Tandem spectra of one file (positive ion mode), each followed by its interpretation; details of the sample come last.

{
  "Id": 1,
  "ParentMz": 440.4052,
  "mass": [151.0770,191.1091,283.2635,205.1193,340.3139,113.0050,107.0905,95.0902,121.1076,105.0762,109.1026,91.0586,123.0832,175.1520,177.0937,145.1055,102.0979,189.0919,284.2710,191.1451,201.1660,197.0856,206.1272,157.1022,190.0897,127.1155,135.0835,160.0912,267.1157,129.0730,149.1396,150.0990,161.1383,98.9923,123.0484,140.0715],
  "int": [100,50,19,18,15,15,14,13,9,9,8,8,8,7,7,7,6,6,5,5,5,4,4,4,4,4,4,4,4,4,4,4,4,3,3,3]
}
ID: Best ion formula, uncertain: C27H54NO3+. This scan alone may not settle the call. Much of the strong signal is not assigned to this ion. Retention time: 8.1 min.

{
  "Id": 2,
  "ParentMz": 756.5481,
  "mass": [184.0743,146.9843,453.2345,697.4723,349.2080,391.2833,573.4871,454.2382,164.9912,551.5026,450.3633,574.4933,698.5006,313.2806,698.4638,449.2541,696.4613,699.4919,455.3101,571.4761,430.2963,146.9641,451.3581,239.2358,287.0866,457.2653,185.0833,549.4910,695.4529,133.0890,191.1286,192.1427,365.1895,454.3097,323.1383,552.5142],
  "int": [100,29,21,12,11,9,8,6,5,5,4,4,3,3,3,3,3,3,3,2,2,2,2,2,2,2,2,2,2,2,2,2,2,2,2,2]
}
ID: Probably PC 34:3, C42H78NO8P, as [M+H]+. Estimated probability 0.80. Retention time: 8.3 min.
Peak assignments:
m/z 573.4871 C37H65O4+
m/z 551.5026 C35H67O4+
m/z 391.2833 C24H39O4+
m/z 184.0743 C5H15NO4P+
m/z 146.9843 C4H4O4P+

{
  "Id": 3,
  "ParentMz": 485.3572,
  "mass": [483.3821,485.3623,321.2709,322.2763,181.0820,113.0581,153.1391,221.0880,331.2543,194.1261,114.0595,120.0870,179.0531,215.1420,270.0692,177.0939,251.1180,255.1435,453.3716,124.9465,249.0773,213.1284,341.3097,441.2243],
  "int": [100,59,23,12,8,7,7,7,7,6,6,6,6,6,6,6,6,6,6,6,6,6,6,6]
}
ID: Best ion formula, uncertain: C29H50NaO4+. This ion alone may not settle the call. Much of the strong signal is not assigned to this ion. Retention time: 8.4 min.

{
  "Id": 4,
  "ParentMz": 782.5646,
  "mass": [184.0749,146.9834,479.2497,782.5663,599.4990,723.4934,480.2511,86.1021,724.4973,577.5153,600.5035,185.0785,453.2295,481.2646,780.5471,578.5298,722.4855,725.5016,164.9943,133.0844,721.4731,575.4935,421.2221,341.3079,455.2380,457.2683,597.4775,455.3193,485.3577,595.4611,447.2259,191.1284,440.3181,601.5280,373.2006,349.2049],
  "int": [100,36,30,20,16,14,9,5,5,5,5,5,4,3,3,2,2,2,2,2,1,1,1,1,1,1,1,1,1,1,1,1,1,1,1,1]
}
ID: Composition C42H82NNaO8P+; not identified further. This scan alone may not settle the call. Retention time: 8.3 min.

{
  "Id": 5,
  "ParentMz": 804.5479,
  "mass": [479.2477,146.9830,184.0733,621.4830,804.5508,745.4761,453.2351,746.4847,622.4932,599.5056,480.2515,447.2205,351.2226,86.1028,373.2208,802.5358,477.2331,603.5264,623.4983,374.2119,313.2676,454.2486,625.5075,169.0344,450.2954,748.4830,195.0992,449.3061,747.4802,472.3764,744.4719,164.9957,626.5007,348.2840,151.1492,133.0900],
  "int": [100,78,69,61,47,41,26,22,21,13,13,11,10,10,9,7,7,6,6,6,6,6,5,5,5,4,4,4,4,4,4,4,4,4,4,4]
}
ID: Best ion formula, uncertain: C46H79NO8P+. Retention time: 8.2 min.

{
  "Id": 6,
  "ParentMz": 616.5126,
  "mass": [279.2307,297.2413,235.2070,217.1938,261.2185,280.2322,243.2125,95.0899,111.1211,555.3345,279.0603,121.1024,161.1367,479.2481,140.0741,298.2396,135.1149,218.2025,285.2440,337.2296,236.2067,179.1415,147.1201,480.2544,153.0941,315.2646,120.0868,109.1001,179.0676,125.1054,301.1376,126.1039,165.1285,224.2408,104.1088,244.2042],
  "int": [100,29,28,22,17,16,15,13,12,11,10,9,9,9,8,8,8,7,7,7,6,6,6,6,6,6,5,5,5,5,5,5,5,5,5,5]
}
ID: Best ion formula, uncertain: C35H70NO7+. Retention time: 8.5 min.
Peak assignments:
m/z 298.2396 C17H32NO3+
m/z 297.2413 C18H33O3+
m/z 285.2440 C17H33O3+
m/z 279.2307 C18H31O2+
m/z 235.2070 C16H27O+
m/z 165.1285 C11H17O+
m/z 121.1024 C9H13+

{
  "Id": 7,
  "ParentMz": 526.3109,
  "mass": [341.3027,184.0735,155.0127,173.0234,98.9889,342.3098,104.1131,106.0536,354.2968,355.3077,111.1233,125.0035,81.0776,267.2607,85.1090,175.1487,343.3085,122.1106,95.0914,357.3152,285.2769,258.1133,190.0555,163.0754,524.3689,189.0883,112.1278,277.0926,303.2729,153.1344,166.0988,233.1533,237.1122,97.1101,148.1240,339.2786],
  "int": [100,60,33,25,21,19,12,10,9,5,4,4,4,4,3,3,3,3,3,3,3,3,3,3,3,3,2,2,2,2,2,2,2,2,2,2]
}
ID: Composition C24H49NO9P+; not identified further. This scan alone may not settle the call. Retention time: 7.9 min.

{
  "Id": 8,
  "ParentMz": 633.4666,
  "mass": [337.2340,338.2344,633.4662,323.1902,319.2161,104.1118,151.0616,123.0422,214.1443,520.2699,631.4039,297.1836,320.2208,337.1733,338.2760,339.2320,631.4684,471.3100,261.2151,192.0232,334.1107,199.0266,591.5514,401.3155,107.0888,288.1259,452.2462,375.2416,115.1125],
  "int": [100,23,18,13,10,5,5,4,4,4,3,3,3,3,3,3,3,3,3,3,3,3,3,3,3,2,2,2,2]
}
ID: Best ion formula, uncertain: C36H66NaO7+. This scan alone may not settle the call. Estimated probability 0.69. Retention time: 8.0 min.
Peak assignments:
m/z 633.4662 C36H66NaO7+ (precursor)
m/z 337.2340 C18H34NaO4+
m/z 123.0422 C5H8NaO2+

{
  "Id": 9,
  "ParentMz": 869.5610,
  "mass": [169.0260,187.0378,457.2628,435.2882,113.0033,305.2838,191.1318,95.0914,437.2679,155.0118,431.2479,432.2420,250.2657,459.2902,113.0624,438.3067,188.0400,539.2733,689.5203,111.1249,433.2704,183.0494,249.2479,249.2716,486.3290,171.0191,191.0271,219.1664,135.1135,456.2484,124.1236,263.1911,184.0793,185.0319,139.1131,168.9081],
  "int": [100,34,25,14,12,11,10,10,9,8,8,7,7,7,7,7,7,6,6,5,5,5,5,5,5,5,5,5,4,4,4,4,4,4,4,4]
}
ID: Best ion formula, uncertain: C46H82N2O11P+. This ion alone may not settle the call. Estimated probability 0.57. Retention time: 8.2 min.
Peak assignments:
m/z 539.2733 C23H44N2O10P+
m/z 438.3067 C21H44NO8+
m/z 305.2838 C21H37O+
m/z 187.0378 C4H12O6P+
m/z 185.0319 C3H10N2O5P+
m/z 183.0494 C5H11O7+
m/z 169.0260 C4H10O5P+
m/z 135.1135 C5H15N2O2+

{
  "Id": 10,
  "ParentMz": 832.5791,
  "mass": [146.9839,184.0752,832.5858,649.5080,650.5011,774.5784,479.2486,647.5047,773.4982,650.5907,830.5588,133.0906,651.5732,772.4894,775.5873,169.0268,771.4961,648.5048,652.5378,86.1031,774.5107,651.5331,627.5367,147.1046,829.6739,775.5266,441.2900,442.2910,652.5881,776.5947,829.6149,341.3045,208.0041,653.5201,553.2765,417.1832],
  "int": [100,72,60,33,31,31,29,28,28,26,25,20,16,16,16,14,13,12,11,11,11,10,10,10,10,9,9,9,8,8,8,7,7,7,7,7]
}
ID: Probably PC 40:7, C48H82NO8P, as [M+H]+. Estimated probability 0.76. Retention time: 8.4 min.
Peak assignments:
m/z 832.5858 C48H83NO8P+ (precursor)
m/z 776.5947 C46H83NO6P+ (C2O2 lost)
m/z 775.5873 C46H82NO6P+•
m/z 775.5266 C45H76O8P+ (C3H7N lost)
m/z 774.5784 C46H81NO6P+ (C2H2O2 lost)
m/z 774.5107 C44H73NO8P+ (C4H10 lost)
m/z 652.5881 C40H78NO5+
m/z 650.5907 C44H76NO2+
m/z 627.5367 C41H71O4+
m/z 442.2910 C20H45NO7P+
m/z 417.1832 C23H30O5P+
m/z 341.3045 C21H41O3+
m/z 184.0752 C12H10NO+
m/z 169.0268 C4H10O5P+
m/z 146.9839 C4H4O4P+

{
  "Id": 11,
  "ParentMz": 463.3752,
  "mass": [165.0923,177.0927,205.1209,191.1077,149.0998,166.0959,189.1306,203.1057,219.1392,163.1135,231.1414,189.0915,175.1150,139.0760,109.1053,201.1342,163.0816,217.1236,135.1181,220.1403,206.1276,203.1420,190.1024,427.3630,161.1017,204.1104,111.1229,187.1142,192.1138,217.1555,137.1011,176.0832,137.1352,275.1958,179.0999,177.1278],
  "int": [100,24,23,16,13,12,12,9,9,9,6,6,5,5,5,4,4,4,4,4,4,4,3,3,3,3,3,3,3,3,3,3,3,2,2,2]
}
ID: Composition C29H51O4+; not identified further. This scan alone may not settle the call. Retention time: 8.6 min.

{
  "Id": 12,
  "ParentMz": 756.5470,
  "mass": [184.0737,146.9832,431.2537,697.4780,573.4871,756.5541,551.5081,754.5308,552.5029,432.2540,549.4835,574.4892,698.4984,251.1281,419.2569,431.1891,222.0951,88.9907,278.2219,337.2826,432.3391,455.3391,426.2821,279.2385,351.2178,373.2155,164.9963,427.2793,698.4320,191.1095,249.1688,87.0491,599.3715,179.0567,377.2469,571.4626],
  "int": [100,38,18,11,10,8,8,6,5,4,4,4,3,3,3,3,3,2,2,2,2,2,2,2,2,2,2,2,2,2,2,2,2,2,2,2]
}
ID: Likely formula C42H78NO8P ([M+H]+, ion C42H79NO8P+). Estimated probability 0.82. Retention time: 8.2 min.
Peak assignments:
m/z 756.5541 C42H79NO8P+ (precursor)
m/z 697.4780 C39H70O8P+ (C3H9N lost)
m/z 573.4871 C37H65O4+
m/z 432.2540 C21H39NO6P+
m/z 184.0737 C5H15NO4P+

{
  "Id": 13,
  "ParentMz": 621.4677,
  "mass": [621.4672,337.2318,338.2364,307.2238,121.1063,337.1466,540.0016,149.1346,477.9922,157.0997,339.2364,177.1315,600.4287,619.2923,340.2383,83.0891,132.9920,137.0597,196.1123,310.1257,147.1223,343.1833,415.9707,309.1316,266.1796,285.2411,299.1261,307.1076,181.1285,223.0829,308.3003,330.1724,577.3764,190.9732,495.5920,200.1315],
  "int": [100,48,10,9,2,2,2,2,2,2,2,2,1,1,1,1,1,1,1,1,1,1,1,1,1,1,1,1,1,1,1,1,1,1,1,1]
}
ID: Best ion formula, uncertain: C35H66NaO7+. This scan alone may not settle the call. Retention time: 8.5 min.

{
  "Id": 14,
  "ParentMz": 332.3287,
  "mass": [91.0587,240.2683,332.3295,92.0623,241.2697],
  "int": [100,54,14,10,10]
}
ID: [M]+ of C23H42N: Benzyl-dimethyl-tetradecylammonium, CCCCCCCCCCCCCC[N+](C)(C)Cc1ccccc1, or an isomer much like it. Much of the strong signal is not assigned to this ion. Retention time: 7.7 min.

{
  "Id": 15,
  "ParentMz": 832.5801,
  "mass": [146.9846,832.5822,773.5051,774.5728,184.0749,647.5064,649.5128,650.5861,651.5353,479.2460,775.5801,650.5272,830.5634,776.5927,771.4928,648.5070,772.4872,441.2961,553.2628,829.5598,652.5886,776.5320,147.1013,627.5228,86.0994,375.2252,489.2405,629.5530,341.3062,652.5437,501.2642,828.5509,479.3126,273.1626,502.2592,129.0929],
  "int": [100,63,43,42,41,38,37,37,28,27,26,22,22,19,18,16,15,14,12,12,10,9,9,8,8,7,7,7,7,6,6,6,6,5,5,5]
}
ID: Likely formula C48H82NO8P ([M+H]+, ion C48H83NO8P+). Estimated probability 0.77. Retention time: 8.4 min.
Peak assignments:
m/z 832.5822 C48H83NO8P+ (precursor)
m/z 776.5927 C46H83NO6P+ (C2O2 lost)
m/z 647.5064 C43H67O4+
m/z 629.5530 C41H73O4+
m/z 502.2592 C24H41NO8P+
m/z 489.2405 C27H38O6P+
m/z 479.3126 C24H48O7P+
m/z 479.2460 C25H38NO6P+•
m/z 441.2961 C21H46O7P+
m/z 341.3062 C21H41O3+
m/z 273.1626 C14H26O3P+
m/z 147.1013 C7H15O3+
m/z 146.9846 C4H4O4P+

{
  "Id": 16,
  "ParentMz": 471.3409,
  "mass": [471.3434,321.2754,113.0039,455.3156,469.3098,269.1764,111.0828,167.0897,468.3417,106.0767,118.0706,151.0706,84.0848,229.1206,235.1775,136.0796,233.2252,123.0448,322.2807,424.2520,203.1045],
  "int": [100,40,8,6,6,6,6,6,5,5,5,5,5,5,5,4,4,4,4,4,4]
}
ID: Best ion formula, uncertain: C28H48NaO4+. This scan alone may not settle the call. Estimated probability 0.72. Retention time: 8.0 min.
Peak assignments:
m/z 471.3434 C28H48NaO4+ (precursor)
m/z 455.3156 C27H44NaO4+ (CH4 lost)
m/z 321.2754 C19H38NaO2+
m/z 269.1764 C15H25O4+
m/z 229.1206 C13H18NaO2+
m/z 203.1045 C11H16NaO2+
m/z 123.0448 C7H7O2+

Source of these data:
Sample origin: Mus musculus
Instrument: maXis 4G
Extract: methanol-water (7:3)
Material: caecum
Treatment: taurocholic acid gavage
Dataset: Bile acids gavage experiment
MassIVE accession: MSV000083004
